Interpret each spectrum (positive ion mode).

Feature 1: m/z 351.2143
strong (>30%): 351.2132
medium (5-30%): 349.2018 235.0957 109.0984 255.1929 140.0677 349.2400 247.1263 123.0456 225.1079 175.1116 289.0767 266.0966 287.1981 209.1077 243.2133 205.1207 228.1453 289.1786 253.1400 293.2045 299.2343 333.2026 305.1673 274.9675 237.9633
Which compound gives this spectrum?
Best ion formula, uncertain: C20H31O5+. A better scan would help confirm this. Retention 5.1 min.

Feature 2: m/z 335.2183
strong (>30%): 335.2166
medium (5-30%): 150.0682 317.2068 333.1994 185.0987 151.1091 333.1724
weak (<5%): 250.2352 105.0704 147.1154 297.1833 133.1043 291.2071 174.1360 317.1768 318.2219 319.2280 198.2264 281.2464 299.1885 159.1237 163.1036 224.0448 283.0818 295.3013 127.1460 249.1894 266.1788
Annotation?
Best ion formula, uncertain: C18H32NaO4+. Retention 5.1 min.

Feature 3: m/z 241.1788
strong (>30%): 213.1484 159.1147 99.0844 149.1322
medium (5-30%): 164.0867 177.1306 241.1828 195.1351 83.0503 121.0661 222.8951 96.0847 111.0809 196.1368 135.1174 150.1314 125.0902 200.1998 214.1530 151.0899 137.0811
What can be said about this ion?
Best ion formula, uncertain: C14H25O3+. Retention 5.1 min.

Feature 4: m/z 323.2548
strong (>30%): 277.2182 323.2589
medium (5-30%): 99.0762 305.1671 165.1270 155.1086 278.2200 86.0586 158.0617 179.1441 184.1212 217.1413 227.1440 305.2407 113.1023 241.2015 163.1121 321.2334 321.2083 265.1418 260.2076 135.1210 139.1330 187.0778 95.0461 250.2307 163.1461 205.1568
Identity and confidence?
Ion formula C20H35O3+; adduct and structure open. A better scan would help confirm this. Much of the strong signal is not assigned to this ion. Retention 5.1 min.

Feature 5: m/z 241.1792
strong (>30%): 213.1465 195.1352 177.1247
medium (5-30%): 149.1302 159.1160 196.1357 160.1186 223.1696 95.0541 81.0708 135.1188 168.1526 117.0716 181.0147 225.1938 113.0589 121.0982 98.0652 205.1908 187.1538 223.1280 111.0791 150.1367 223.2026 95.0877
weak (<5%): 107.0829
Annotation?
Ion C14H25O3+, likely [M+H]+ of C14H24O3; structure open. Much of the strong signal is not assigned to this ion. Retention 5.1 min.

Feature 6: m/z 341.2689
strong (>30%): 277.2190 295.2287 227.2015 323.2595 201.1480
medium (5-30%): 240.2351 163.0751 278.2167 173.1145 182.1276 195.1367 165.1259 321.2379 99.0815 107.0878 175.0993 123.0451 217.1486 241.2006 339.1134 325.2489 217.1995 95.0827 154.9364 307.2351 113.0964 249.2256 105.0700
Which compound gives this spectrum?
Best ion formula, uncertain: C20H37O4+. Much of the strong signal is not assigned to this ion. Retention 5.1 min.

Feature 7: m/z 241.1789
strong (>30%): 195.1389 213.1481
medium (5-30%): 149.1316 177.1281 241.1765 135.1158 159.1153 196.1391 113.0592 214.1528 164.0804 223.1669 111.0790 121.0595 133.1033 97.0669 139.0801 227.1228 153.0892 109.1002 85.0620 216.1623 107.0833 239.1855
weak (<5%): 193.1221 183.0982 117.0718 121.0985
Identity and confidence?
Ion C14H25O3+, likely [M+H]+ of C14H24O3; structure open. Estimated probability 0.73. Retention 5.1 min.
Peaks: 213.1481 C12H21O3+ (C2H4 lost); 195.1389 C12H19O2+ (C2H6O lost); 193.1221 C12H17O2+ (C2H8O lost); 177.1281 C12H17O+ (C2H8O2 lost); 159.1153 C12H15+ (C2H10O3 lost); 149.1316 C11H17+ (C3H8O3 lost); 135.1158 C10H15+; 113.0592 C6H9O2+; 111.0790 C7H11O+; 109.1002 C8H13+
Ranked candidates for C14H24O3 [M+H]+: ethyl 7-(2-oxocyclopentyl)heptanoate, CCOC(=O)CCCCCCC1CCCC1=O: 26%; ethyl 6-(2-oxocyclohexyl)hexanoate, CCOC(=O)CCCCCC1CCCCC1=O: 4%; other: 70%

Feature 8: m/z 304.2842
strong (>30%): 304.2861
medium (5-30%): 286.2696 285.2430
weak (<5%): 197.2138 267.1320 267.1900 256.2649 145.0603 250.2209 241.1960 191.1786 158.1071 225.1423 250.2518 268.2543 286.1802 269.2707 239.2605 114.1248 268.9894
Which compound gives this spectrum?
Best ion formula, uncertain: C17H38NO3+. A better scan would help confirm this. Retention 5.1 min.

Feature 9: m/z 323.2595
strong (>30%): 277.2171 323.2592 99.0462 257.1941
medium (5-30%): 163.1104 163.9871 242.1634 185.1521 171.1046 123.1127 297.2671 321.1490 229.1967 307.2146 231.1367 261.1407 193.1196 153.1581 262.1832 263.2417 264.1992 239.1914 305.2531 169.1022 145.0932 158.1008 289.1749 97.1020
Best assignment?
Ion formula C20H35O3+; adduct and structure open. A better scan would help confirm this. Much of the strong signal is not assigned to this ion. Retention 5.2 min.

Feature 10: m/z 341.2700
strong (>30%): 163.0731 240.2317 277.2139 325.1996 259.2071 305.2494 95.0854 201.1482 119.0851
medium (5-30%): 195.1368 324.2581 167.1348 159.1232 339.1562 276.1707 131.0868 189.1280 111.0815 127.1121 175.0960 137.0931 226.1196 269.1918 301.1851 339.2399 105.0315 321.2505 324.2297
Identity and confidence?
Best ion formula, uncertain: C20H37O4+. A better scan would help confirm this. Retention 5.2 min.

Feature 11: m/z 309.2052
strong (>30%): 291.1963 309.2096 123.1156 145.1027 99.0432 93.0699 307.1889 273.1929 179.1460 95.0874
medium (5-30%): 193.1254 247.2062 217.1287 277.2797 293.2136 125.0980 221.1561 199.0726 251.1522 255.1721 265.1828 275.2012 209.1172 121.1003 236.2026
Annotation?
Precursor loses H2O to 291.1963, 3 H2O to 255.1721. By mass alone: 93.0699 C7H9+. Retention 5.2 min.

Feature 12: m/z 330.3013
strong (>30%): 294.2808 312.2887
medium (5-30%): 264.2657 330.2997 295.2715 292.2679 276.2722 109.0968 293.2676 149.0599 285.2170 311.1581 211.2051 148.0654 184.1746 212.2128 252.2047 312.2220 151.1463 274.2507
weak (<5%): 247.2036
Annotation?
Best ion formula, uncertain: C19H40NO3+. Estimated probability 0.81. Retention 5.2 min.
Peaks: 330.2997 precursor; 312.2887 C19H38NO2+ (H2O lost); 294.2808 C19H36NO+ (2 H2O lost); 211.2051 C14H27O+
Ranked candidates for C19H39NO3 [M+H]+: Penaresidin A, CCC(C)C(O)CCCCCCCCCCC1NC(CO)C1O: 14%; Penaresidin B, CC(C)CC(O)CCCCCCCCCCC1NC(CO)C1O: 6%; CCC(C)CC(O)CCCCCCCCCC1NC(CO)C1O: 5%; CC(C)CCC(O)CCCCCCCCCC1NC(CO)C1O: 5%; CCCCCCCCCCCCCCC(O)CC(=O)NCCO (in silico): 3%; other: 67%

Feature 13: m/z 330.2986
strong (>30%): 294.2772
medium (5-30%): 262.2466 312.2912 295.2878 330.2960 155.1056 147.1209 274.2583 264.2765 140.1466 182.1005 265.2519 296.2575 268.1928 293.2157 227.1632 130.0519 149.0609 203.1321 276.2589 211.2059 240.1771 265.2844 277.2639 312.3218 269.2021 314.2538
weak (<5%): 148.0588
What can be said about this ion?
Ion C19H40NO3+, likely [M+H]+ of C19H39NO3; structure open. Estimated probability 0.73. Retention 5.2 min.
Peaks: 330.2960 precursor; 312.2912 C19H38NO2+ (H2O lost); 296.2575 C18H34NO2+ (CH6O lost); 294.2772 C19H36NO+ (2 H2O lost); 265.2519 C18H33O+ (CH7NO2 lost); 211.2059 C14H27O+; 155.1056 C9H15O2+
Ranked candidates for C19H39NO3 [M+H]+: Penaresidin A, CCC(C)C(O)CCCCCCCCCCC1NC(CO)C1O: 14%; Penaresidin B, CC(C)CC(O)CCCCCCCCCCC1NC(CO)C1O: 8%; 3,4-dihydroxy-N-pentadecylbutanamide, CCCCCCCCCCCCCCCNC(=O)CC(O)CO: 4%; other: 74%

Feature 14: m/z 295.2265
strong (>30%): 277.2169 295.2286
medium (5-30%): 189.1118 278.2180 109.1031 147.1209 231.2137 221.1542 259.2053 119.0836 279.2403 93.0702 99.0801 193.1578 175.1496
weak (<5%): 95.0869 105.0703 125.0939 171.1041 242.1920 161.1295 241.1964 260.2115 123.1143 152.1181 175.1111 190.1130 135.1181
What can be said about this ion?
Ion C18H31O3+, likely [M+H]+ of C18H30O3; structure open. Estimated probability 0.85. Retention 5.3 min.
Peaks: 295.2286 precursor; 277.2169 C18H29O2+ (H2O lost); 259.2053 C18H27O+ (2 H2O lost); 221.1542 C14H21O2+ (C4H10O lost); 193.1578 C13H21O+; 105.0703 C8H9+; 99.0801 C6H11O+; 93.0702 C7H9+

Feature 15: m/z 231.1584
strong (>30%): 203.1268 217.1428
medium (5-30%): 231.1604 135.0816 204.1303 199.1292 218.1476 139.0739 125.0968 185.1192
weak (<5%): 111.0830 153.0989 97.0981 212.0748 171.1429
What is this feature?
Best ion formula, uncertain: C12H23O4+. A better scan would help confirm this. Estimated probability 0.70. Retention 5.3 min.
Peaks: 231.1604 precursor; 217.1428 C11H21O4+ (CH2 lost); 203.1268 C10H19O4+ (C2H4 lost); 125.0968 C8H13O+
Ranked candidates for C12H22O4 [M+H]+: 9-O-ethyl 1-O-methyl nonanedioate, CCOC(=O)CCCCCCCC(=O)OC: 13%; ethyl 5-acetyloxyoctanoate, CCCC(CCCC(=O)OCC)OC(C)=O: 4%; other: 83%

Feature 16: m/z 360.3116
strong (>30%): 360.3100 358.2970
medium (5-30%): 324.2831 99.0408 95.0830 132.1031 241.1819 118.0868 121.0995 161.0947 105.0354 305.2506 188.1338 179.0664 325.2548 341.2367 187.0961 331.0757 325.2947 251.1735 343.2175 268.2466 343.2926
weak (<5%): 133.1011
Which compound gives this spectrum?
Best ion formula, uncertain: C20H42NO4+. A better scan would help confirm this. Retention 5.3 min.

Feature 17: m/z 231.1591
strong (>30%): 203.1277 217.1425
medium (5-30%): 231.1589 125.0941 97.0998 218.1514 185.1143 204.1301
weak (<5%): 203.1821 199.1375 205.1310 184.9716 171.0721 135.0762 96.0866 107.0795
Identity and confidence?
Best ion formula, uncertain: C12H23O4+. A better scan would help confirm this. Estimated probability 0.70. Retention 5.3 min.
Peaks: 231.1589 precursor; 217.1425 C11H21O4+ (CH2 lost); 203.1277 C10H19O4+ (C2H4 lost); 97.0998 C7H13+
Ranked candidates for C12H22O4 [M+H]+: 9-O-ethyl 1-O-methyl nonanedioate, CCOC(=O)CCCCCCCC(=O)OC: 13%; ethyl 5-acetyloxyoctanoate, CCCC(CCCC(=O)OCC)OC(C)=O: 4%; other: 83%

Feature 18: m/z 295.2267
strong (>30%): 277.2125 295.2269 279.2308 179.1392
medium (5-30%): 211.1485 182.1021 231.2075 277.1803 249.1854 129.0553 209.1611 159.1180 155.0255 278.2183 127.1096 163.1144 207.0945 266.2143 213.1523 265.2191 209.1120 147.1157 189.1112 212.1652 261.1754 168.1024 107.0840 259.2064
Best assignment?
Best ion formula, uncertain: C18H31O3+. Retention 5.3 min.

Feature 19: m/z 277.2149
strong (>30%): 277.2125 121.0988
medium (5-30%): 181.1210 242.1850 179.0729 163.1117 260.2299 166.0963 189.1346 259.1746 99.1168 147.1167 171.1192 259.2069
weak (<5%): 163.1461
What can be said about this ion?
By mass alone: 147.1167 C11H15+, 99.1168 C7H15+. Retention 5.3 min.

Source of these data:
Species: Homo sapiens
Instrument: maXis
Preparation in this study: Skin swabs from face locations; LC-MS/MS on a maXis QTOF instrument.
Treatment: Colgate facial cleanser
Time: day 1, 24 hours after first use
Material: facial skin swab
Dataset: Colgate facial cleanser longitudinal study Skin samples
